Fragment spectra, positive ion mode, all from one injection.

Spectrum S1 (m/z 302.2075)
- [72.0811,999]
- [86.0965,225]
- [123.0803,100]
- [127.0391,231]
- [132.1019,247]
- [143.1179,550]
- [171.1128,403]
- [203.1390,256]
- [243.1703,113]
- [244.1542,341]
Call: Ion formula probably C14H28N3O4+. Elutes at 139 s.
Assigned peaks: m/z 72.0811 C4H10N+ | m/z 86.0965 C5H12N+ | m/z 123.0803 C8H11O+ (loss of C6H17N3O3) | m/z 127.0391 C6H7O3+ (loss of C8H21N3O) | m/z 132.1019 C6H14NO2+ (loss of C8H14N2O2) | m/z 143.1179 C7H15N2O+ (loss of C7H13NO3) | m/z 171.1128 C8H15N2O2+ (loss of C6H13NO2) | m/z 203.1390 C9H19N2O3+ (loss of C5H9NO) | m/z 243.1703 C12H23N2O3+ (loss of C2H5NO) | m/z 244.1542 C12H22NO4+ (loss of C2H6N2)
Candidates for C14H27N3O4 [M+H]+, with the chance of each: 0.15 Val-Ala-Ile, CCC(C)C(NC(=O)C(C)NC(=O)C(N)C(C)C)C(=O)O | 0.08 Ala-Val-Leu, CC(C)CC(NC(=O)C(NC(=O)C(C)N)C(C)C)C(=O)O | 0.06 Gly-Ile-Ile, CCC(C)C(NC(=O)C(NC(=O)CN)C(C)CC)C(=O)O | 0.05 Val-Ala-Leu, CC(C)CC(NC(=O)C(C)NC(=O)C(N)C(C)C)C(=O)O | 0.04 Ala-Val-Ile, CCC(C)C(NC(=O)C(NC(=O)C(C)N)C(C)C)C(=O)O | 0.62 something else

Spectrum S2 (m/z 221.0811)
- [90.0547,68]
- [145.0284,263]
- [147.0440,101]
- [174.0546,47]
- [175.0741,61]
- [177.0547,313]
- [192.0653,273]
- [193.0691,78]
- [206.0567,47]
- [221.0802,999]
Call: Fragments with one fitting formula: 90.0547 C3H8NO2+. No confident formula. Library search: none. Elutes at 140 s.

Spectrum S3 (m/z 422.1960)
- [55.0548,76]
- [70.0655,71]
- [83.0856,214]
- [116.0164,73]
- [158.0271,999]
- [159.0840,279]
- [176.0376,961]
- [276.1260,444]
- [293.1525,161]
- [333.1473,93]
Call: C17H32N3O7S+; most likely C17H31N3O7S as [M+H]+. No structure assigned. Elutes at 142 s.
Assigned peaks: m/z 55.0548 C4H7+ | m/z 70.0655 C4H8N+ | m/z 83.0856 C6H11+ | m/z 116.0164 C4H6NOS+ | m/z 158.0271 C6H8NO2S+ | m/z 159.0840 C8H15OS+ | m/z 176.0376 C6H10NO3S+ | m/z 276.1260 C12H22NO4S+ (loss of C5H10N2O3) | m/z 293.1525 C12H25N2O4S+ (loss of C5H7NO3) | m/z 333.1473 C14H25N2O5S+ (loss of C3H7NO2)

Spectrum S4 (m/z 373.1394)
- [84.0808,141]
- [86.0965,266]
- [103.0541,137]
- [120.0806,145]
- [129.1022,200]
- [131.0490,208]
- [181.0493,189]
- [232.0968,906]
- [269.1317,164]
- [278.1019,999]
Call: Tentative formulas, best first: C19H21N2O6+ (score 0.66, explains 84%). The first would be C19H20N2O6 as [M+H]+. Assuming C19H21N2O6+: main product ions: 278.1019 C14H16NO5+, 232.0968 C13H14NO3+, 181.0493 C9H9O4+, 131.0490 C9H7O+, 129.1022 C6H13N2O+, 120.0806 C8H10N+, 103.0541 C8H7+, 86.0965 C5H12N+, 84.0808 C5H10N+. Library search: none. Elutes at 147 s.

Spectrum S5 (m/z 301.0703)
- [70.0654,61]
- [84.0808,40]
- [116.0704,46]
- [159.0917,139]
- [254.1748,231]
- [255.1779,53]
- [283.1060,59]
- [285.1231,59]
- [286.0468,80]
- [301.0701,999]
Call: Fragments with one fitting formula: 116.0704 C5H10NO2+, 84.0808 C5H10N+, 70.0654 C4H8N+. No confident formula. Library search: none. Elutes at 153 s.

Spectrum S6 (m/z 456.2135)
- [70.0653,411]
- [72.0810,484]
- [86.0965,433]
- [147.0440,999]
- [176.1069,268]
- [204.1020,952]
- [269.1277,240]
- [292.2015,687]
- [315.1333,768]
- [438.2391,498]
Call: Fragments with one fitting formula: 86.0965 C5H12N+, 72.0810 C4H10N+, 70.0653 C4H8N+. Tentative formulas, best first: C24H30N3O6+ (score 0.35, explains 94%). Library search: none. Elutes at 156 s.

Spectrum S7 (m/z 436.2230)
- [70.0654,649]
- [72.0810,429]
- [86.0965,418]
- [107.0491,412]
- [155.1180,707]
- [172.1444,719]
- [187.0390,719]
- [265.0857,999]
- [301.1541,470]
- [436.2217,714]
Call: Ion formula probably C25H30N3O4+. Elutes at 158 s.
Assigned peaks: m/z 70.0654 C4H8N+ | m/z 72.0810 C4H10N+ | m/z 86.0965 C5H12N+ | m/z 107.0491 C7H7O+ | m/z 155.1180 C8H15N2O+ | m/z 172.1444 C8H18N3O+ | m/z 187.0390 C11H7O3+ | m/z 265.0857 C17H13O3+ (loss of C8H17N3O) | m/z 301.1541 C17H21N2O3+ (loss of C8H9NO) | m/z 436.2217 C25H30N3O4+ precursor
Candidates for C25H29N3O4 [M+H]+, with the chance of each: 0.33 Cadabicine, O=C1C=Cc2ccc(O)c(c2)Oc2ccc(cc2)C=CC(=O)NCCCNCCCCN1 | 0.06 O=C1C=Cc2ccc(cc2)Oc2cc(ccc2O)C=CC(=O)NCCCNCCCCN1 (in silico) | 0.61 something else

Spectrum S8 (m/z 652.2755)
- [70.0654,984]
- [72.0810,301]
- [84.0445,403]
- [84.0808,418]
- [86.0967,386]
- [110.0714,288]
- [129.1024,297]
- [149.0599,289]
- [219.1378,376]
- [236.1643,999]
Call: Fragments with one fitting formula: 129.1024 C6H13N2O+, 110.0714 C5H8N3+, 86.0967 C5H12N+, 84.0808 C5H10N+, 84.0445 C4H6NO+, 72.0810 C4H10N+, 70.0654 C4H8N+. No confident formula. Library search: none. Elutes at 164 s.

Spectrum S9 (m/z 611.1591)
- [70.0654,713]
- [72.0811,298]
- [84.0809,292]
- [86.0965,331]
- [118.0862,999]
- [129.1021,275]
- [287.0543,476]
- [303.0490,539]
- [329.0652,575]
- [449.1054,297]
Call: Precursor loses C6H10O5 to 449.1054, C12H20O10 to 287.0543. Fragments with one fitting formula: 129.1021 C6H13N2O+, 118.0862 C5H12NO2+, 86.0965 C5H12N+, 84.0809 C5H10N+, 72.0811 C4H10N+, 70.0654 C4H8N+. Tentative formulas, best first: C21H32N4O15P+ (score 0.13, explains 100%). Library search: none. Elutes at 165 s.

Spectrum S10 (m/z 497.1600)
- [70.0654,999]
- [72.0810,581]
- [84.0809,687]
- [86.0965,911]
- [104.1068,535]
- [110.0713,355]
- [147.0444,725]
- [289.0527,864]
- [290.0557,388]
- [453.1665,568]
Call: Fragments with one fitting formula: 110.0713 C5H8N3+, 104.1068 C5H14NO+, 86.0965 C5H12N+, 84.0809 C5H10N+, 72.0810 C4H10N+, 70.0654 C4H8N+. No confident formula. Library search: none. Elutes at 169 s.

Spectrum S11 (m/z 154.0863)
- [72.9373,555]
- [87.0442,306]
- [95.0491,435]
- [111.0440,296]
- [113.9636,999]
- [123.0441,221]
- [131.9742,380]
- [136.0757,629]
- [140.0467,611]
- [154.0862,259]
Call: Ion formula C8H12NO2+; adduct and structure open. This ion alone may not settle the call. Elutes at 169 s.

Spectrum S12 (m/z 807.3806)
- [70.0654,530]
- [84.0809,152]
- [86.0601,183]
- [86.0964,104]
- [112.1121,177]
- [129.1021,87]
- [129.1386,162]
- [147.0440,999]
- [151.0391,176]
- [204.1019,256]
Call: Ion formula probably C42H55N4O12+. Elutes at 171 s.
Assigned peaks: m/z 70.0654 C4H8N+ | m/z 84.0809 C5H10N+ | m/z 86.0601 C4H8NO+ | m/z 86.0964 C5H12N+ | m/z 112.1121 C7H14N+ | m/z 129.1021 C6H13N2O+ | m/z 129.1386 C7H17N2+ | m/z 147.0440 C9H7O2+ | m/z 151.0391 C8H7O3+ | m/z 204.1019 C12H14NO2+

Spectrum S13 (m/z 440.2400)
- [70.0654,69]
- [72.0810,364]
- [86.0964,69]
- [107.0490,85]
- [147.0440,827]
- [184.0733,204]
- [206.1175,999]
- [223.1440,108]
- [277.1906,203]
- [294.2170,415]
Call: Fragments with one fitting formula: 107.0490 C7H7O+, 86.0964 C5H12N+, 72.0810 C4H10N+, 70.0654 C4H8N+. No confident formula. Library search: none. Elutes at 172 s.

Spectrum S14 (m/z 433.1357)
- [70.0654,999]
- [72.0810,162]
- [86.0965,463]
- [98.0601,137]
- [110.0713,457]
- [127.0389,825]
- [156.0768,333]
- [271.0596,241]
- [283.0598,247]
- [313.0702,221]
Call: Fragments with one fitting formula: 156.0768 C6H10N3O2+, 127.0389 C6H7O3+, 110.0713 C5H8N3+, 98.0601 C5H8NO+, 86.0965 C5H12N+, 72.0810 C4H10N+, 70.0654 C4H8N+. Tentative formulas, best first: C19H21N4O8+ (score 0.29, explains 97%). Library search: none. Elutes at 173 s.

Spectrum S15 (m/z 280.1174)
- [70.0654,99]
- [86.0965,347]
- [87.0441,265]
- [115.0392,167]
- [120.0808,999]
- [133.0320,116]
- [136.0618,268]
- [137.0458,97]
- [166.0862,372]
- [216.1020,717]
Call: Tentatively 5-[[(1S)-1-carboxy-2-phenylethyl]amino]-5-oxopentanoic acid, O=C(O)CCCC(=O)NC(Cc1ccccc1)C(=O)O or a related isomer (C14H17NO5, [M+H]+). Likely class: Carboxylic acids and derivatives. Elutes at 177 s.
Assigned peaks: m/z 70.0654 C4H8N+ | m/z 86.0965 C5H12N+ (loss of C9H6O5) | m/z 87.0441 C4H7O2+ (loss of C10H11NO3) | m/z 115.0392 C5H7O3+ (loss of C9H11NO2) | m/z 120.0808 C8H10N+ (loss of C6H8O5) | m/z 166.0862 C9H12NO2+ (loss of C5H6O3) | m/z 216.1020 C13H14NO2+ (loss of CH2O2 + H2O)
Candidates for C14H17NO5 [M+H]+, with the chance of each: 0.40 5-[[(1S)-1-carboxy-2-phenylethyl]amino]-5-oxopentanoic acid, O=C(O)CCCC(=O)NC(Cc1ccccc1)C(=O)O | 0.60 something else

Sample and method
Source given for the study: C57BL/6N
MS platform: Q Exactive
Material: control food
Method: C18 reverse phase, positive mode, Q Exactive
Extract: methanol-water (1:1)
Latitude and longitude as deposited: 42.06 N, 87.67 W
Time: surgery
Dataset: ONR Primary - Stool
